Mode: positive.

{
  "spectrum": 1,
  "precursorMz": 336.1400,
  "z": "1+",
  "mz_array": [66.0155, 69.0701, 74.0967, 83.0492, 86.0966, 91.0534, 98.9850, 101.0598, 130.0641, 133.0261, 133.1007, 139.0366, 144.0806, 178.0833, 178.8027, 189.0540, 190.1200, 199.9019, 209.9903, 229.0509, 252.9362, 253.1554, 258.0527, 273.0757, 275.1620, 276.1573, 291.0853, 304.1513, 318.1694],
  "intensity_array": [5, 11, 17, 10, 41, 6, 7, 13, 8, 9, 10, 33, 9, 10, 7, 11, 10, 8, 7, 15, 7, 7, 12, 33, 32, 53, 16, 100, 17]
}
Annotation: Small ions: 144.0806 C10H10N+, 133.1007 C10H13+, 101.0598 C5H9O2+, 91.0534 C7H7+, 86.0966 C5H12N+, 74.0967 C4H12N+, 69.0701 C5H9+. Observed at 4.8 min.

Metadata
Mass spectrometer: Q-Exactive plus
Run type: standard
Material: NIH standard mixture
Dose: concentration level 1
Method: MS1 resolution 17K, TOP8
Title: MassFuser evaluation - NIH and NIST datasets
